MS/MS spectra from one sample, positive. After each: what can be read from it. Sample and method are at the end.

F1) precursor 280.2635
280.2638 145 precursor
263.2370 136 C18H31O+ (NH3 lost)
245.2267 113 C18H29+ (H2O + NH3 lost)
133.0649 999
123.1169 143 C9H15+ (C9H19NO lost)
121.1012 76 C9H13+ (C9H21NO lost)
109.1012 235 C8H13+ (C10H21NO lost)
107.0856 80 C8H11+ (C10H23NO lost)
97.1013 77 C7H13+ (C11H21NO lost)
95.0856 364 C7H11+ (C11H23NO lost)
83.0855 115 C6H11+ (C12H23NO lost)
81.0699 372 C6H9+ (C12H25NO lost)
69.0700 131 C5H9+
67.0544 233 C5H7+
Composition C18H34NO+; not identified further. It comes off at 377 s.

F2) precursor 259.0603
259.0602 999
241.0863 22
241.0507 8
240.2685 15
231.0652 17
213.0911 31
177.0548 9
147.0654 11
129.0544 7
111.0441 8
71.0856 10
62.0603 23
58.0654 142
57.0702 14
Composition C14H11O5+; not identified further. A better scan would help confirm this. It comes off at 376 s.

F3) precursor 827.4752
827.4755 999 precursor
650.4308 42
649.4280 194 C35H62NaO9+ (C6H10O6 lost)
549.3401 43 C29H50NaO8+
451.2661 59 C23H40NaO7+
399.1986 35 C18H32NaO8+
301.1248 86 C12H22NaO7+
300.1179 271
201.0371 70 C6H10NaO6+
186.0500 95
185.0421 37 C6H10NaO5+
169.0471 119 C6H10NaO4+
157.0473 38 C5H10NaO4+
113.0209 50 C3H6NaO3+
C41H72NaO15+; most likely C41H72O15 as [M+Na]+. No structure assigned. It comes off at 374 s.
Chance of each structure for C41H72O15 [M+Na]+: CCC(C)CC(C)C=C(C)C(OC1OC(CO)C(O)C(O)C1O)C(C)C=C(C)C(O)C(C)C=C(C)C(O)C(C)C=C(C)C(=O)OC(C(O)CO)C(O)C(O)CO (4%); CCC(C)CC(C)C=C(C)C(OC1OC(CO)C(O)C(O)C1O)C(C)C=C(C)C(O)C(C)C=C(C)C(O)C(C)C=C(C)C(=O)OC(CO)C(O)C(O)C(O)CO (4%); CCC(C)CC(C)C=C(C)C(OC1OC(CO)C(O)C(O)C1O)C(C)C=C(C)C(O)C(C)C=C(C)C(O)C(C)C=C(C)C(=O)OCC(O)C(O)C(O)C(O)CO (4%); not listed (88%)

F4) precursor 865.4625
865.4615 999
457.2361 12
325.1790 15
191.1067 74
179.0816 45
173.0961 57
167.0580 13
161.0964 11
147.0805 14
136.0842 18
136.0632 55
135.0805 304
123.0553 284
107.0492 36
Low-mass fragments fit 135.0805 C9H11O+, 123.0553 C6H7N2O+, 107.0492 C7H7O+. It comes off at 376 s.

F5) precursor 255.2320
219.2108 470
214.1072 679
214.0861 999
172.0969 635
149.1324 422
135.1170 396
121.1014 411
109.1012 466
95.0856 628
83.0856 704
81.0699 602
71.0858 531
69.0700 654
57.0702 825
Losses from the precursor: 2 H2O to 219.2108. Low-mass fragments fit 109.1012 C8H13+, 95.0856 C7H11+, 83.0856 C6H11+, 81.0699 C6H9+, 71.0858 C5H11+, 69.0700 C5H9+, 57.0702 C4H9+. It comes off at 379 s.

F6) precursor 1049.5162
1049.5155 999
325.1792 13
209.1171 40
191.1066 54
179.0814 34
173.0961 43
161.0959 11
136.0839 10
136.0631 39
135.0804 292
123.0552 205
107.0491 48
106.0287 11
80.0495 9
Low-mass fragments fit 135.0804 C9H11O+, 123.0552 C6H7N2O+, 107.0491 C7H7O+. It comes off at 378 s.

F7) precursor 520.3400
520.3395 235 precursor
502.3293 60 C26H49NO6P+ (H2O lost)
185.0769 25
184.0734 999 C5H15NO4P+
146.9818 24
124.9999 50 C2H6O4P+
104.1070 677 C5H14NO+
86.0964 146 C5H12N+
60.0810 38
C26H51NO7P+; most likely C26H50NO7P as [M+H]+. No structure assigned. It comes off at 379 s.

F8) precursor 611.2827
611.2826 999 precursor
584.2930 14
583.2891 65 C32H40N4NaO5+ (CO lost)
514.2319 32 C28H33N3NaO5+ (C5H7NO lost)
492.2306 18
491.2264 122 C25H32N4NaO5+ (C8H8O lost)
468.2258 40 C27H31N3NaO3+ (C6H9NO3 lost)
415.1624 38
394.1736 67 C20H25N3NaO4+
348.1676 20 C19H23N3NaO2+
334.1738 62 C15H25N3NaO4+
295.1054 32 C15H16N2NaO3+
237.1210 26 C10H18N2NaO3+
138.0525 22 C5H9NNaO2+
Tentative composition C33H40N4NaO6+. It comes off at 370 s.
Chance of each structure for C33H40N4O6 [M+Na]+: CC(C)C1NC(=O)C2CCCN2C(=O)C(Cc2ccccc2)NC(=O)C(Cc2ccccc2)OC(=O)C2CCCN2C1=O (in silico) (13%); not listed (87%)

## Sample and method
Mass spectrometer: Q Exactive
Study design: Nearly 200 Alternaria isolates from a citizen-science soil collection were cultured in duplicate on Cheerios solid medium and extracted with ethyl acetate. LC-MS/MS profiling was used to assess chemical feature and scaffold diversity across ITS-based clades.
This injection: run type: medium control; method: C18 reverse phase, positive ESI, Q Exactive; material: fungal culture extract; extract: ethyl acetate; time: 3 weeks
Project: Chemical and Genetic Fungal Diversity
Accession: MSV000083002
